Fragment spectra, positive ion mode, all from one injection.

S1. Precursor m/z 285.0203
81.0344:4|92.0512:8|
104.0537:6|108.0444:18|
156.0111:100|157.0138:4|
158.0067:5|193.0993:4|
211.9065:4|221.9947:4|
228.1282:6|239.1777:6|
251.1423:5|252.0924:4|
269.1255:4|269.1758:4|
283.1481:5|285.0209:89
Tentatively Sulfachloropyridazine, Nc1ccc(S(=O)(=O)Nc2ccc(Cl)nn2)cc1 (C10H9ClN4O2S, [M+H]+). Class: Benzene and substituted derivatives. A better scan would help confirm this. (p = 0.53). Retention 2.5 min.
Ranked candidates for C10H9ClN4O2S [M+H]+: 0.53 Sulfachloropyridazine, Nc1ccc(S(=O)(=O)Nc2ccc(Cl)nn2)cc1 | 0.19 Sulfaclozine, Nc1ccc(S(=O)(=O)Nc2cncc(Cl)n2)cc1 | 0.28 something else
Fragment ions: 108.0444: C6H6NO+ | 156.0111: C6H6NO2S+ | 285.0209: C10H10ClN4O2S+ precursor

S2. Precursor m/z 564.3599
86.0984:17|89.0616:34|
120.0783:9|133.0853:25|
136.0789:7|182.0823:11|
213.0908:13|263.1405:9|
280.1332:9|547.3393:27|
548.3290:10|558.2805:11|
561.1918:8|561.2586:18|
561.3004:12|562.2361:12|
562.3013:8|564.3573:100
Best ion formula, uncertain: C24H54NO13+. Retention 2.6 min.

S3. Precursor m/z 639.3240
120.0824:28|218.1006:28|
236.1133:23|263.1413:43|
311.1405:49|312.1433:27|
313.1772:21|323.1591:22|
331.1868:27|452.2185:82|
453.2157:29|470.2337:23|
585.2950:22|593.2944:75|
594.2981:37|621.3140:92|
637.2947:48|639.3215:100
Precursor loses H2O to 621.3140, 3 H2O to 585.2950. Retention 2.6 min.

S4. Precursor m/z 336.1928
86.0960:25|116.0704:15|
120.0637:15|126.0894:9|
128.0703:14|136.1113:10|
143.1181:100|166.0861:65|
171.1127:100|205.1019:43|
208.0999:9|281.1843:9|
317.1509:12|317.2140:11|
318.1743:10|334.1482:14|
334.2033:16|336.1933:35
Ion C17H26N3O4+, likely [M+H]+ of C17H25N3O4; structure open. (p = 0.81). Retention 2.6 min.
Ranked candidates for C17H25N3O4 [M+H]+: 0.20 Gly-Leu-Phe, CC(C)CC(NC(=O)CN)C(=O)NC(Cc1ccccc1)C(=O)O | 0.06 Gly-Ile-Phe, CCC(C)C(NC(=O)CN)C(=O)NC(Cc1ccccc1)C(=O)O | 0.06 Leu-Gly-Phe, CC(C)CC(N)C(=O)NCC(=O)NC(Cc1ccccc1)C(=O)O | 0.68 something else
Fragment ions: 86.0960: C5H12N+ | 116.0704: C5H10NO2+ | 128.0703: C6H10NO2+ | 136.1113: C9H14N+ | 143.1181: C7H15N2O+ | 166.0861: C9H12NO2+ | 171.1127: C8H15N2O2+ | 205.1019: C16H13+ | 281.1843: C15H25N2O3+ loss of C2HNO | 336.1933: C17H26N3O4+ precursor

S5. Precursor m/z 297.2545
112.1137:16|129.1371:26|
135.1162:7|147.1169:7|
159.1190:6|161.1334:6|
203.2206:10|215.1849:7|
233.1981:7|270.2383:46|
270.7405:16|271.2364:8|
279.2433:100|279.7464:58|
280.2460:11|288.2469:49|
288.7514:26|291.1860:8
Best ion formula, uncertain: C17H33N2O2+. Much of the strong signal is not assigned to this ion. Retention 2.6 min.

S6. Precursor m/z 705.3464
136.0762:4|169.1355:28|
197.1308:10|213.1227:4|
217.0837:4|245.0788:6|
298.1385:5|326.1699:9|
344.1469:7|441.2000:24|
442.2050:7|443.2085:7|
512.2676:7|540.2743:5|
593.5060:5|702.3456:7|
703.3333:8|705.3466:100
No confident match or formula. Retention 2.6 min.

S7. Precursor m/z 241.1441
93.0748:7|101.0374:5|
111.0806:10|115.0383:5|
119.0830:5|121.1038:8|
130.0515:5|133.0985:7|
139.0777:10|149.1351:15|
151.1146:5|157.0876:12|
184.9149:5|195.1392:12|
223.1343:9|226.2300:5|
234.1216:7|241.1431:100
Precursor loses H2O to 223.1343, CH2O2 to 195.1392. Retention 2.7 min.

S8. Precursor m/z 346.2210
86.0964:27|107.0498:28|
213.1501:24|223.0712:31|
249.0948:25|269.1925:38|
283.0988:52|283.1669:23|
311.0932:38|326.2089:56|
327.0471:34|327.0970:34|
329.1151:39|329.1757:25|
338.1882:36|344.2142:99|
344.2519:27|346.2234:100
Small ions: 86.0964 C5H12N+. Retention 2.7 min.

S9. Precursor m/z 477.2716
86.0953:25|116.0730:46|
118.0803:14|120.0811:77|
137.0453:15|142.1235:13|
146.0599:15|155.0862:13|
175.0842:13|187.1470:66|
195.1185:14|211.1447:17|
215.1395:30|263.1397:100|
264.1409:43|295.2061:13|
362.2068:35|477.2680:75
Best ion formula, uncertain: C24H37N4O6+. (p = 0.60). Retention 2.7 min.
Fragment ions: 120.0811: C8H10N+ | 142.1235: C8H16NO+ | 146.0599: C9H8NO+ | 155.0862: C12H11+ | 187.1470: C14H19+ | 195.1185: C15H15+ | 211.1447: C11H19N2O2+ | 215.1395: C10H19N2O3+ | 263.1397: C14H19N2O3+ | 295.2061: C21H27O+ | 362.2068: C19H28N3O4+ | 477.2680: C24H37N4O6+ precursor

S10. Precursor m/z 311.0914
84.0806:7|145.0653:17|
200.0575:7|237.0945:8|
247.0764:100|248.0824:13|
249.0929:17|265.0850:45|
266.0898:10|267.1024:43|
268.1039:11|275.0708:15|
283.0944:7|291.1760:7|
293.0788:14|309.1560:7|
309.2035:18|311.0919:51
Ion C18H15O5+, likely [M+H]+ of C18H14O5; structure open. (p = 0.81). Retention 2.7 min.
Fragment ions: 145.0653: C10H9O+ | 247.0764: C17H11O2+ loss of CH2O2 + H2O | 249.0929: C17H13O2+ loss of CH2O3 | 265.0850: C17H13O3+ loss of CH2O2 | 267.1024: C17H15O3+ loss of CO2 | 275.0708: C18H11O3+ loss of 2 H2O | 311.0919: C18H15O5+ precursor

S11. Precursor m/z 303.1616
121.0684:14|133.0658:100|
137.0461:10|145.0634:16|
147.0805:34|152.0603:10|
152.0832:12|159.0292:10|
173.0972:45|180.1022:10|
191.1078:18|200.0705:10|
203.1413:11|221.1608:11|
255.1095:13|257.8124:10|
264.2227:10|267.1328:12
Tentatively Enterodiol, OCC(Cc1cccc(O)c1)C(CO)Cc1cccc(O)c1 (C18H22O4, [M+H]+). A better scan would help confirm this. (p = 0.56). Retention 2.8 min.
Ranked candidates for C18H22O4 [M+H]+: 0.56 Enterodiol, OCC(Cc1cccc(O)c1)C(CO)Cc1cccc(O)c1 | 0.44 something else
Fragment ions: 133.0658: C9H9O+ | 147.0805: C10H11O+ | 152.0832: C9H12O2+• | 173.0972: C12H13O+ | 191.1078: C12H15O2+

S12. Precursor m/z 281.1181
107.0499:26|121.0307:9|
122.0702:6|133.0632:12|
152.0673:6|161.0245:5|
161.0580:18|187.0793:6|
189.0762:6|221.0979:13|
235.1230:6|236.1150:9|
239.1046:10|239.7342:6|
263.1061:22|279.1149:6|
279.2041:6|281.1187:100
Precursor loses H2O to 263.1061, C2H4O2 to 221.0979. Small ions: 107.0499 C7H7O+. Retention 2.8 min.

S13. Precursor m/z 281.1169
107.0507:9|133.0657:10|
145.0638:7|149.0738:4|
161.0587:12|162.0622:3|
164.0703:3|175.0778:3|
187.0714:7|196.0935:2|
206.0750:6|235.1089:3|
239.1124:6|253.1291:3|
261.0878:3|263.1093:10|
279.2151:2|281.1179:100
Precursor loses C5H8O4 to 149.0738. Retention 2.8 min.

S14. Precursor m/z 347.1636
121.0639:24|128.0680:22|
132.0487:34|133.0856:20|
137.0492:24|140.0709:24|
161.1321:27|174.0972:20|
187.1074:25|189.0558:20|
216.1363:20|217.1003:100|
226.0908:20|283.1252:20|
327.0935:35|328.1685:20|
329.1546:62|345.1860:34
Precursor loses H2O to 329.1546. Retention 2.8 min.

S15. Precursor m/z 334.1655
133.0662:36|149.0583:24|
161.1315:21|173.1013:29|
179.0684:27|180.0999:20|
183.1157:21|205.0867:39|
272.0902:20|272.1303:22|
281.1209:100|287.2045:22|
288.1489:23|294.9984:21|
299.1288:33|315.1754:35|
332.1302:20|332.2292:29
Best ion formula, uncertain: C18H24NO5+. Much of the strong signal is not assigned to this ion. Retention 2.9 min.

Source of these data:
Source: Mus musculus
Mass spectrometer: maXis
Material: cecum
Treatment: poly I:C, Streptococcus
Study: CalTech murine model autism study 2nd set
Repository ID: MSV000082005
